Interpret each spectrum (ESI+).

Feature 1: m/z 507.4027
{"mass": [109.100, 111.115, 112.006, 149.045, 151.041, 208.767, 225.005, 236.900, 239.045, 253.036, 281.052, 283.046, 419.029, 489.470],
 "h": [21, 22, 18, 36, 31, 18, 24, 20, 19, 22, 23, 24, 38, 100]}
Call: Small ions: 149.045 C6H5N4O+, 109.100 C8H13+. RT 46.5 min.

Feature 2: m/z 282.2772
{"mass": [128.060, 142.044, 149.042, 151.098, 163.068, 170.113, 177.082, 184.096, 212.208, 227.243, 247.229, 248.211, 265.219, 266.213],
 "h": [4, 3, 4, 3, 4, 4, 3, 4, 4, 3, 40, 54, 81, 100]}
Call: Tentative composition C18H36NO+. Much of the strong signal is not assigned to this ion. RT 46.6 min.

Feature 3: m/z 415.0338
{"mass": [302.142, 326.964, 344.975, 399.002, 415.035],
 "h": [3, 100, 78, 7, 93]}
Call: Likely inorganic or metal-containing ion. RT 46.6 min.

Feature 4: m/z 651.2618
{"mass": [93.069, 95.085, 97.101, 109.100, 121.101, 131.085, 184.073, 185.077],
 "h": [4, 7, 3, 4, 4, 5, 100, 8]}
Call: Small ions: 131.085 C10H11+, 95.085 C7H11+. RT 46.8 min.

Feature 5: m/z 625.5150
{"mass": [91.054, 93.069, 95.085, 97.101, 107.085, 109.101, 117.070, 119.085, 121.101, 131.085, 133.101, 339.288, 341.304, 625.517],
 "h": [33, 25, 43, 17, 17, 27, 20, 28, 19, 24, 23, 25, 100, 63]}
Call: Tentative composition C41H69O4+. RT 47.5 min.
Assigned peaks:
  m/z 91.054 C7H7+
  m/z 93.069 C7H9+
  m/z 95.085 C7H11+
  m/z 97.101 C7H13+
  m/z 107.085 C8H11+
  m/z 109.101 C8H13+
  m/z 117.070 C9H9+
  m/z 119.085 C9H11+
  m/z 121.101 C9H13+
  m/z 131.085 C10H11+
  m/z 133.101 C10H13+
  m/z 339.288 C21H39O3+
  m/z 341.304 C21H41O3+
  m/z 625.517 C41H69O4+ (precursor)

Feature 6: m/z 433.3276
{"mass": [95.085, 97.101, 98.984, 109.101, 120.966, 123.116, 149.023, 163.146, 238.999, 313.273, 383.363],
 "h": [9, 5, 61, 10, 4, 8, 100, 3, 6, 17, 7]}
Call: Tentative composition C27H45O4+. RT 47.5 min.
Possible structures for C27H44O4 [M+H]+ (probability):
  2-O-decyl 1-O-nonyl benzene-1,2-dicarboxylate, CCCCCCCCCCOC(=O)c1ccccc1C(=O)OCCCCCCCCC (0.16)
  other (0.84)
Assigned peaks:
  m/z 95.085 C7H11+
  m/z 97.101 C7H13+
  m/z 109.101 C8H13+
  m/z 123.116 C9H15+
  m/z 149.023 C8H5O3+
  m/z 313.273 C19H37O3+ loss of C8H8O

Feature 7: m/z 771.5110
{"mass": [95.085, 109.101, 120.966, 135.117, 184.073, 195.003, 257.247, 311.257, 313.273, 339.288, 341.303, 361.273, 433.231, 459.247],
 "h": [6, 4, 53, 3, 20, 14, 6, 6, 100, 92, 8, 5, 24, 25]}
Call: Tentative composition C40H77NaO10P+. RT 47.7 min.
Assigned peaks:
  m/z 95.085 C7H11+
  m/z 109.101 C8H13+
  m/z 184.073 C9H12O4+•
  m/z 195.003 C3H9NaO6P+
  m/z 257.247 C16H33O2+
  m/z 311.257 C19H35O3+
  m/z 313.273 C19H37O3+
  m/z 339.288 C21H39O3+
  m/z 341.303 C21H41O3+
  m/z 361.273 C23H37O3+
  m/z 433.231 C19H39NaO7P+
  m/z 459.247 C21H41NaO7P+

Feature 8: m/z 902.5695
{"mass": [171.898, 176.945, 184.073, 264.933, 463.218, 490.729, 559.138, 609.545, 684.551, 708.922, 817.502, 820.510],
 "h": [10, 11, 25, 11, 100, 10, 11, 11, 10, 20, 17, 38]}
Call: Tentative composition C47H85NO13P+. RT 47.8 min.
Assigned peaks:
  m/z 176.945 C3NO6P+•
  m/z 184.073 C5H15NO4P+
  m/z 609.545 C38H73O5+
  m/z 684.551 C36H79NO8P+
  m/z 817.502 C46H74O10P+ loss of CH11NO3
  m/z 820.510 C45H75NO10P+ loss of C2H10O3

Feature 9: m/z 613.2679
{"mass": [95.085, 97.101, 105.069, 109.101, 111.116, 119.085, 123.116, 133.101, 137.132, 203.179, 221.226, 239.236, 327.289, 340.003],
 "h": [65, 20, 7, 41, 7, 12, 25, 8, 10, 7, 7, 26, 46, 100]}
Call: Small ions: 137.132 C10H17+, 133.101 C10H13+, 123.116 C9H15+, 119.085 C9H11+, 111.116 C8H15+, 109.101 C8H13+, 105.069 C8H9+, 97.101 C7H13+, 95.085 C7H11+. Ranked ion formulas (unconfirmed): C27H41N4O12+, score 0.15. RT 47.9 min.

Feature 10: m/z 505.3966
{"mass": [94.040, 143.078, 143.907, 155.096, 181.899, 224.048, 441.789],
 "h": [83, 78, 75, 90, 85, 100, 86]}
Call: Tentative composition C30H53N2O4+. A better scan would help confirm this. RT 48.0 min.

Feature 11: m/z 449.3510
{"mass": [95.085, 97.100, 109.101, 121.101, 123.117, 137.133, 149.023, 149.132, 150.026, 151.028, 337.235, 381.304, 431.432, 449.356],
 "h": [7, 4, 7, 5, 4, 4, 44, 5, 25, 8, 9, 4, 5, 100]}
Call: Small ions: 149.132 C11H17+, 121.101 C9H13+, 109.101 C8H13+, 95.085 C7H11+. RT 48.0 min.

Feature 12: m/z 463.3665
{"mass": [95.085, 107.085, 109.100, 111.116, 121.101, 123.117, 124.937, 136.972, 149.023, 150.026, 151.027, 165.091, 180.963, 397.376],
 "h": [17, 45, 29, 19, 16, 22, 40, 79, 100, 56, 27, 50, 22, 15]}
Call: Small ions: 165.091 C10H13O2+, 123.117 C9H15+, 121.101 C9H13+, 111.116 C8H15+, 109.100 C8H13+, 107.085 C8H11+, 95.085 C7H11+. RT 48.4 min.

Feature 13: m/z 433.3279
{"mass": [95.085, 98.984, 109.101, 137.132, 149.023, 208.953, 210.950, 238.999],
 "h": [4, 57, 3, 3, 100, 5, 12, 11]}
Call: Tentative composition C27H45O4+. RT 48.6 min.
Possible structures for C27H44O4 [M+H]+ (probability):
  2-O-decyl 1-O-nonyl benzene-1,2-dicarboxylate, CCCCCCCCCCOC(=O)c1ccccc1C(=O)OCCCCCCCCC (0.16)
  other (0.84)
Assigned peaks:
  m/z 95.085 C7H11+
  m/z 149.023 C8H5O3+

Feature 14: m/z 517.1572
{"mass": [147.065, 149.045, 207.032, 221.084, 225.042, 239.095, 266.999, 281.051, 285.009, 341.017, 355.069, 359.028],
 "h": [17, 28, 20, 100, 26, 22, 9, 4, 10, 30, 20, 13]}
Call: Likely siloxane background ion. RT 49.1 min.

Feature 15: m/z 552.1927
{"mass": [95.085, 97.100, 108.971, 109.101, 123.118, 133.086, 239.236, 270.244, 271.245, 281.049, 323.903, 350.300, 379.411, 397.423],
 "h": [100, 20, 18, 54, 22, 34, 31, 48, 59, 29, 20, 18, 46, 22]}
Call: Small ions: 133.086 C6H13O3+, 109.101 C8H13+, 95.085 C7H11+. Often a marker: 133.086 (polyethylene glycol unit); isomers are possible. RT 49.4 min.

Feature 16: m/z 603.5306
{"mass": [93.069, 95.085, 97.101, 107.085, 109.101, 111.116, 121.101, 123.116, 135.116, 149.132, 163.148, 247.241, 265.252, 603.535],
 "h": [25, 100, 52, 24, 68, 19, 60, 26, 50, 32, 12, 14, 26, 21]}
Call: Likely formula C39H72O5 ([M+H-H2O]+, ion C39H71O4+). Class: Glycerolipids. RT 49.4 min.
Assigned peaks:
  m/z 93.069 C7H9+
  m/z 95.085 C7H11+
  m/z 97.101 C7H13+
  m/z 107.085 C8H11+
  m/z 109.101 C8H13+
  m/z 111.116 C8H15+
  m/z 121.101 C9H13+
  m/z 123.116 C9H15+
  m/z 135.116 C10H15+
  m/z 149.132 C11H17+
  m/z 163.148 C12H19+
  m/z 247.241 C18H31+
  m/z 265.252 C18H33O+
  m/z 603.535 C39H71O4+ (precursor)

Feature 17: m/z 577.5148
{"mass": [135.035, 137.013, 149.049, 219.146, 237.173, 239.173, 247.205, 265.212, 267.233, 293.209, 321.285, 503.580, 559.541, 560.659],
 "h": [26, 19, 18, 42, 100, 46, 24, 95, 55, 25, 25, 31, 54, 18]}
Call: Tentative composition C37H69O4+. RT 49.6 min.

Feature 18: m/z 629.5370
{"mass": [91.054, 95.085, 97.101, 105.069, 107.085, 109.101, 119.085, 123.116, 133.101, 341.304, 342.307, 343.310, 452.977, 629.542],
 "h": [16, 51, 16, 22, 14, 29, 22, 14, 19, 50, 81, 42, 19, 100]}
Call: Small ions: 133.101 C10H13+, 123.116 C9H15+, 119.085 C9H11+, 109.101 C8H13+, 107.085 C8H11+, 105.069 C8H9+, 97.101 C7H13+, 95.085 C7H11+, 91.054 C7H7+. Often a marker: 91.054 (benzyl or tropylium); isomers are possible. RT 50.2 min.

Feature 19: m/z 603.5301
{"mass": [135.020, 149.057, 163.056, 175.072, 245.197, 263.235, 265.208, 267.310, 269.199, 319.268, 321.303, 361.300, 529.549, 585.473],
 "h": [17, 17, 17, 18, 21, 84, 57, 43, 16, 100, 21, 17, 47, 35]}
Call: Tentative composition C39H71O4+. RT 50.5 min.

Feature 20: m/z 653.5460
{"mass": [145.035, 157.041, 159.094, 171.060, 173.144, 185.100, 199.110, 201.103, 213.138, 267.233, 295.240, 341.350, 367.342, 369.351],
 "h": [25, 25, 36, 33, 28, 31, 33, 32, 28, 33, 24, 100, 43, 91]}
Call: The ion is C43H73O4+. A better scan would help confirm this. Much of the strong signal is not assigned to this ion. RT 50.7 min.

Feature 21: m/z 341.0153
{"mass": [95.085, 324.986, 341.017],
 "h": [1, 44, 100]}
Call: Ranked ion formulas (unconfirmed): C14H14ClN2O2S2+, score 0.40; C10H13O11S+, score 0.16. RT 50.7 min.

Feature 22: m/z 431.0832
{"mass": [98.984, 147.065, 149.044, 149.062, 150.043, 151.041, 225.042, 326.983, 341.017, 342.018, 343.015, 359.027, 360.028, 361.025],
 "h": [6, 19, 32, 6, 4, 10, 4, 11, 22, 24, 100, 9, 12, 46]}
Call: Likely metal adduct ion. RT 50.7 min.

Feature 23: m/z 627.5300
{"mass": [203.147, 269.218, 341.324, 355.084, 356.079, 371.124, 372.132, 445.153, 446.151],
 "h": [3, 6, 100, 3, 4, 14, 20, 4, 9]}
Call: The ion is C41H71O4+. A better scan would help confirm this. Much of the strong signal is not assigned to this ion. RT 51.1 min.

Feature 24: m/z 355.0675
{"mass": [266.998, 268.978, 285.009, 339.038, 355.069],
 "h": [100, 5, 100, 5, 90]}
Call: Likely siloxane background ion. RT 51.2 min.

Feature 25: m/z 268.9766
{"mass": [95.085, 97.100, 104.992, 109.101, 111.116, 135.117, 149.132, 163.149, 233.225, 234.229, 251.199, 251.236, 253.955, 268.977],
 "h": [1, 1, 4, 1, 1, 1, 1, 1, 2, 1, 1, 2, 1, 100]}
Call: Unassigned. RT 51.3 min.

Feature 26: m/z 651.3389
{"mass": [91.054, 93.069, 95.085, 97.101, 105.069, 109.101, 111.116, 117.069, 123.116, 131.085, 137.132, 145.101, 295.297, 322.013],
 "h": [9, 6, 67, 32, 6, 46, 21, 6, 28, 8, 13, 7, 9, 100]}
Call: Small ions: 145.101 C11H13+, 137.132 C10H17+, 131.085 C10H11+, 123.116 C9H15+, 117.069 C9H9+, 111.116 C8H15+, 109.101 C8H13+, 105.069 C8H9+, 97.101 C7H13+, 95.085 C7H11+, 93.069 C7H9+, 91.054 C7H7+. Ranked ion formulas (unconfirmed): C40H47N2O6+, score 0.14. RT 51.8 min.

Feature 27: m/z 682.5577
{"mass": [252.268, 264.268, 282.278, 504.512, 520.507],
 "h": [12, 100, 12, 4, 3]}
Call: Probably HexCer 34:1;O2, C40H77NO8, as [M+H-H2O]+. RT 52.5 min.
Assigned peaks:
  m/z 252.268 C17H34N+
  m/z 264.268 C18H34N+
  m/z 282.278 C18H36NO+
  m/z 504.512 C34H66NO+ loss of C6H10O6

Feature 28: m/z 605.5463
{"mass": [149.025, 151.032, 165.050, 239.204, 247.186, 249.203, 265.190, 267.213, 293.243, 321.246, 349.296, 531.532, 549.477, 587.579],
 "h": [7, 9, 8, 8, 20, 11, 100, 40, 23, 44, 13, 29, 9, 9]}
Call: The ion is C39H73O4+. A better scan would help confirm this. RT 52.6 min.

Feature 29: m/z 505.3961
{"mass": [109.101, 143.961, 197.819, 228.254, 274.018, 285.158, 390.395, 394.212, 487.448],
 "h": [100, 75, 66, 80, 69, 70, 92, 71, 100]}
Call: Tentative composition C30H53N2O4+. A better scan would help confirm this. RT 52.6 min.

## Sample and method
Sample origin: Homo sapiens
Acquired on: LTQ Orbitrap Velos
Preparation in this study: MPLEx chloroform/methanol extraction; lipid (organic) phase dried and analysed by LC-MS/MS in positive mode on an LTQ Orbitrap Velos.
Time: 7 hours
Treatment: MERS-CoV delta4b mutant infection
Material: Calu-3 2B4 cells
Method: lipidomics, positive mode
Study: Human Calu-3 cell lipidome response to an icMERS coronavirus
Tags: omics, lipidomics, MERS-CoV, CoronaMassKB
